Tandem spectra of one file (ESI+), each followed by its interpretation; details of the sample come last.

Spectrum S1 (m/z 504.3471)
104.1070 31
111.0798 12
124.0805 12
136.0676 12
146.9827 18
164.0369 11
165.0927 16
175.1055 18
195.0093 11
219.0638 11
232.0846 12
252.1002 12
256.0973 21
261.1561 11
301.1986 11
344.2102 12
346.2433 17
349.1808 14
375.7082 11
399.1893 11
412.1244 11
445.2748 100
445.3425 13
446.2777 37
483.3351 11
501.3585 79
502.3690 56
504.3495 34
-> Best ion formula, uncertain: C24H52NNaO6P+. Another ion of the same compound would help confirm this. tR 565 s.

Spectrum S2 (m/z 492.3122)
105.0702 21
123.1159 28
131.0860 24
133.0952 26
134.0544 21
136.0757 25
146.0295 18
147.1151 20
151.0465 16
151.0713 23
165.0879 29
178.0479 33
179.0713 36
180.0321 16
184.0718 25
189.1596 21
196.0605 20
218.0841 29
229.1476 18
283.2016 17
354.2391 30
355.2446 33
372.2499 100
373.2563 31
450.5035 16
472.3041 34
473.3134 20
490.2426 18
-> Mass differences fit HF to 472.3041. Low-mass fragments fit 131.0860 C10H11+, 105.0702 C8H9+. tR 528 s.

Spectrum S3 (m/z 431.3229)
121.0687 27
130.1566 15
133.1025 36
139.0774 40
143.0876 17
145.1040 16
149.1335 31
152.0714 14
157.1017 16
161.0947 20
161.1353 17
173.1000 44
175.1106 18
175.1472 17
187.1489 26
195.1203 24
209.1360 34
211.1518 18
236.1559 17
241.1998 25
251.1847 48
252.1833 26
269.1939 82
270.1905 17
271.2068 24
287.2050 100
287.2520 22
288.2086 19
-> Low-mass fragments fit 157.1017 C12H13+, 149.1335 C11H17+. tR 584 s.

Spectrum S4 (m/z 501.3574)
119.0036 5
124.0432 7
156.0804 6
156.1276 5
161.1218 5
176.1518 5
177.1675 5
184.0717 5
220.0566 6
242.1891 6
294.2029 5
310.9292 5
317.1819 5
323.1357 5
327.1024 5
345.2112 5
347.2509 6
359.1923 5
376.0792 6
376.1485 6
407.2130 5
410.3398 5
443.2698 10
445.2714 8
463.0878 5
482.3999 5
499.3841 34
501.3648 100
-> Low-mass fragments fit 156.0804 C11H10N+. tR 573 s.

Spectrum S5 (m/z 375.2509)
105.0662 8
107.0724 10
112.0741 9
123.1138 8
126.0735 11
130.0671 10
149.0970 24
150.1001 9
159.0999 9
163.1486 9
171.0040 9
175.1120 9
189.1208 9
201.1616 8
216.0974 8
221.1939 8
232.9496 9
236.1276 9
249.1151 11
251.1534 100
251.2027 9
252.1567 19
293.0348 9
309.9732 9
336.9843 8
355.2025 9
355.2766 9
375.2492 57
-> Best ion formula, uncertain: C23H35O4+. A better scan would help confirm this. Much of the strong signal is not assigned to this ion. tR 532 s.

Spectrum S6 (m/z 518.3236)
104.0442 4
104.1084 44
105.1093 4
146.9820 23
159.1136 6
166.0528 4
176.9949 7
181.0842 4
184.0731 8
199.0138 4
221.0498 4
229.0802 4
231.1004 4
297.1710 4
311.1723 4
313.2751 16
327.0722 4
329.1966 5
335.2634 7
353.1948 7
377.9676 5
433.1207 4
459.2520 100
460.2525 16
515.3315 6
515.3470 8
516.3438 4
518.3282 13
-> Ion formula C24H50NNaO7P+; adduct and structure open. A better scan would help confirm this. tR 550 s.

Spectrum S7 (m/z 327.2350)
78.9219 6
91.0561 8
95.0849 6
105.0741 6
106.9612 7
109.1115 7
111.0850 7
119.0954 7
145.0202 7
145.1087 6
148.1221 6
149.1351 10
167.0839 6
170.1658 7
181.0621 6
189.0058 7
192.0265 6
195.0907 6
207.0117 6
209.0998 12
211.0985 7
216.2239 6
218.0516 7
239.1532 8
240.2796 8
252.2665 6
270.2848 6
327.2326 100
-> Best ion formula, uncertain: C22H31O2+. A better scan would help confirm this. tR 592 s.

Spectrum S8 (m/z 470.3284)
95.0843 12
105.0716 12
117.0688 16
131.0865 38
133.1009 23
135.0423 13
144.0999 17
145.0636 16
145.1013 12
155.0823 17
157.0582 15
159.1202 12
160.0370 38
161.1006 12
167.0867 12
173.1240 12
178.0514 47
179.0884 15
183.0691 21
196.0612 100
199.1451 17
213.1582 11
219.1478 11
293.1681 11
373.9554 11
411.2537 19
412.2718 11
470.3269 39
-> Mass differences fit C3H9N to 411.2537. Low-mass fragments fit 145.1013 C11H13+, 133.1009 C10H13+. tR 549 s.

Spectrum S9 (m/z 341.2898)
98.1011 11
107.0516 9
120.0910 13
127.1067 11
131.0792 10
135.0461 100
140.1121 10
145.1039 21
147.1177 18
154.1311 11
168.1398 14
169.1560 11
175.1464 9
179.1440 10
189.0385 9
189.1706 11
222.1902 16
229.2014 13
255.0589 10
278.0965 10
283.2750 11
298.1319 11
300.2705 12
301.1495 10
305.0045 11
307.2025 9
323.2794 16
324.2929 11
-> Mass differences fit H2O to 323.2794. tR 594 s.

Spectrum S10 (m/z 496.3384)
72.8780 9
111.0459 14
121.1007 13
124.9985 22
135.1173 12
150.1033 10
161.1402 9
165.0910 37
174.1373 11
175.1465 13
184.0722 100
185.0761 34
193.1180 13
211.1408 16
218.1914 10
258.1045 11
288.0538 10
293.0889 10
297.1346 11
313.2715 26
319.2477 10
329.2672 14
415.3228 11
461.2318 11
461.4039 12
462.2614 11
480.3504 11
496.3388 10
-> Ion formula C24H51NO7P+; adduct and structure open. A better scan would help confirm this. Estimated probability 0.95. tR 541 s.
Peak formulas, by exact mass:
  m/z 496.3388 C24H51NO7P+ precursor
  m/z 329.2672 C19H37O4+
  m/z 313.2715 C19H37O3+
  m/z 218.1914 C15H24N+
  m/z 184.0722 C5H15NO4P+
  m/z 175.1465 C13H19+
  m/z 165.0910 C10H13O2+
  m/z 135.1173 C10H15+
  m/z 124.9985 C2H6O4P+
  m/z 121.1007 C9H13+

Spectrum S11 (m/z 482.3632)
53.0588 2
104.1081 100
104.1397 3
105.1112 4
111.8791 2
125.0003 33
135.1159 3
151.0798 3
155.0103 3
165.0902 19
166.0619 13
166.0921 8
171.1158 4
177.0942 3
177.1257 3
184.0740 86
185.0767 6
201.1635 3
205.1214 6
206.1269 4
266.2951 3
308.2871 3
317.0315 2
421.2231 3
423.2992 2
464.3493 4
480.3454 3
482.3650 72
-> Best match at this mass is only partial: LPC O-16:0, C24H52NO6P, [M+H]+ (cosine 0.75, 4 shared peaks). Low-mass fragments fit 104.1081 C5H14NO+. Often a marker: 104.1081 (choline); isomers are possible. tR 562 s.

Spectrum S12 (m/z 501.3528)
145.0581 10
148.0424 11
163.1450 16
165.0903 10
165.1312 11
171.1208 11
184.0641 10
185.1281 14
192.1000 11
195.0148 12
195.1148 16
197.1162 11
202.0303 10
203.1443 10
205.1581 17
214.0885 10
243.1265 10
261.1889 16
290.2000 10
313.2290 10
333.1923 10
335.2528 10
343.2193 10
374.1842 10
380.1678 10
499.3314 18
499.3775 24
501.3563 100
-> Best ion formula, uncertain: C31H49O5+. A better scan would help confirm this. tR 536 s.

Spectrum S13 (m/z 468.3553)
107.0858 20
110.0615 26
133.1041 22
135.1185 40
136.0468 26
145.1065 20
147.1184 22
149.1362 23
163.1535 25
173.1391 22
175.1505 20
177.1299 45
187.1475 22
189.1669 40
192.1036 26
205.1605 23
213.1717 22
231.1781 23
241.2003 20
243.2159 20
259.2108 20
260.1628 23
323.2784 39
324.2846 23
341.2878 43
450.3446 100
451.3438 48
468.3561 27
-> Mass differences fit H2O to 450.3446. Low-mass fragments fit 163.1535 C6H19N4O+, 145.1065 C5H13N4O+, 107.0858 C8H11+. tR 594 s.

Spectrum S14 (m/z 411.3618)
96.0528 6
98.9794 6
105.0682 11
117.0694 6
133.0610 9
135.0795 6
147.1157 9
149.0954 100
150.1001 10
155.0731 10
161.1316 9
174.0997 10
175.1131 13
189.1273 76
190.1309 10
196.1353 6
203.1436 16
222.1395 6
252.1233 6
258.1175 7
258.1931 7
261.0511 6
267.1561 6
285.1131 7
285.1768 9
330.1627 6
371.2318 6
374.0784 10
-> Best ion formula, uncertain: C29H47O+. A better scan would help confirm this. Estimated probability 0.89. tR 546 s.
Peak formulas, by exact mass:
  m/z 203.1436 C14H19O+
  m/z 189.1273 C13H17O+
  m/z 161.1316 C12H17+
  m/z 149.0954 C10H13O+
  m/z 147.1157 C11H15+
  m/z 135.0795 C9H11O+
  m/z 117.0694 C9H9+
  m/z 105.0682 C8H9+

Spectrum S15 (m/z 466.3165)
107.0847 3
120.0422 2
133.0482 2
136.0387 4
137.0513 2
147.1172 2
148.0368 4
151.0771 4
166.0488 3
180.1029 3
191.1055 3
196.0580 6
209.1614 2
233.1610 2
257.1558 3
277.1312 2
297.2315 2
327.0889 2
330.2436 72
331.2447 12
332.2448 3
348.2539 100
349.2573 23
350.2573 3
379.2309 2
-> C26H44NO6+; most likely C26H43NO6 as [M+H]+. No structure assigned. Class: Benzene and substituted derivatives. Estimated probability 0.77. tR 530 s.
Peak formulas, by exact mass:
  m/z 348.2539 C21H34NO3+
  m/z 330.2436 C21H32NO2+

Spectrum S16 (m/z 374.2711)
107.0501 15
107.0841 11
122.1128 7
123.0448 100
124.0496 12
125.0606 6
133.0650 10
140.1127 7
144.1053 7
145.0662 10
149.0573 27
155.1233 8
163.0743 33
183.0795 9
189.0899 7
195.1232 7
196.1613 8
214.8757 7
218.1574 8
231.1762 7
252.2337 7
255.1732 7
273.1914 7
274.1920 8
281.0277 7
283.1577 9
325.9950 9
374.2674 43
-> Ion formula C23H36NO3+; adduct and structure open. Class: Phenols. A better scan would help confirm this. Estimated probability 0.98. tR 556 s.
Peak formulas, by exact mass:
  m/z 374.2674 C23H36NO3+ precursor
  m/z 255.1732 C18H23O+
  m/z 252.2337 C16H30NO+
  m/z 189.0899 C12H13O2+
  m/z 183.0795 C13H11O+
  m/z 163.0743 C10H11O2+
  m/z 133.0650 C9H9O+
  m/z 125.0606 C7H9O2+
  m/z 123.0448 C7H7O2+
  m/z 107.0841 C8H11+
  m/z 107.0501 C7H7O+

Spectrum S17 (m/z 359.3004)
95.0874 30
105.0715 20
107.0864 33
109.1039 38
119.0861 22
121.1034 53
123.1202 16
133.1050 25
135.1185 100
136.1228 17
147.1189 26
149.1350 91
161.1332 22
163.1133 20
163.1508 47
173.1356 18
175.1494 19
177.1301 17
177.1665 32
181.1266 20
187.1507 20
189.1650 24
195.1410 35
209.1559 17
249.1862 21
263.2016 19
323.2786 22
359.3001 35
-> Mass differences fit 2 H2O to 323.2786. Low-mass fragments fit 119.0861 C9H11+, 107.0864 C8H11+. tR 589 s.

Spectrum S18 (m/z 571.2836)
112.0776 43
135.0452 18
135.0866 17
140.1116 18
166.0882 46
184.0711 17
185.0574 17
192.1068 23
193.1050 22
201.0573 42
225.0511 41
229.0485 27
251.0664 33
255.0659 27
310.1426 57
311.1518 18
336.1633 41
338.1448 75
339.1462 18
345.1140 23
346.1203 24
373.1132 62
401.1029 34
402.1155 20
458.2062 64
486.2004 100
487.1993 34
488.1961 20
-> C34H39N2O6+; most likely C34H38N2O6 as [M+H]+. No structure assigned. Class: Benzodioxoles. A better scan would help confirm this. Estimated probability 0.89. tR 573 s.
Structure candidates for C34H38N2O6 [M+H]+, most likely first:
  O=C(C1C=CC(c2ccc3c(c2)OCO3)C(C=Cc2ccc3c(c2)OCO3)C1C(=O)N1CCCCC1)N1CCCCC1, p=0.23
  O=C(C1C=CC(c2ccc3c(c2)OCO3)C(C(=O)N2CCCCC2)C1C=Cc1ccc2c(c1)OCO2)N1CCCCC1, p=0.10
  Pipercyclobutanamide A(rel), O=C(C=CC1C(C=Cc2ccc3c(c2)OCO3)C(C(=O)N2CCCCC2)C1c1ccc2c(c1)OCO2)N1CCCCC1, p=0.04
  O=C(C=CC1C(c2ccc3c(c2)OCO3)C=CC(C(=O)N2CCCCC2)C1c1ccc2c(c1)OCO2)N1CCCCC1, p=0.04
  not listed, p=0.59
Peak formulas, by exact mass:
  m/z 487.1993 C32H27N2O3+
  m/z 401.1029 C24H17O6+
  m/z 345.1140 C22H17O4+
  m/z 311.1518 C22H19N2+
  m/z 310.1426 C19H20NO3+
  m/z 255.0659 C15H11O4+
  m/z 251.0664 C11H11N2O5+
  m/z 229.0485 C13H9O4+
  m/z 225.0511 C9H9N2O5+
  m/z 193.1050 C8H17O5+
  m/z 135.0452 C8H7O2+

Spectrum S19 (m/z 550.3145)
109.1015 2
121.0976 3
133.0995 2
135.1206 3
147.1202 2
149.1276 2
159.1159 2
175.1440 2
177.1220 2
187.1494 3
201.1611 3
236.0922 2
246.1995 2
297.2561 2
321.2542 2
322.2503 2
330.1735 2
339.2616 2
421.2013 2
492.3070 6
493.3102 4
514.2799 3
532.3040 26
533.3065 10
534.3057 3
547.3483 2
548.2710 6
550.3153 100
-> Best ion formula, uncertain: C31H45NNaO6+. Estimated probability 0.54. tR 529 s.
Peak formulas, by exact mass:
  m/z 550.3153 C31H45NNaO6+ precursor
  m/z 532.3040 C31H43NNaO5+
  m/z 421.2013 C24H30NaO5+
  m/z 236.0922 C12H14NO4+
  m/z 187.1494 C14H19+
  m/z 159.1159 C12H15+
  m/z 109.1015 C8H13+

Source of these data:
Source: Homo sapiens
Acquired on: maXis
Study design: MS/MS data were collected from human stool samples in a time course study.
Method: maXis instrument, MS/MS
Material: stool
Title: Human Stool Study from Human Stool
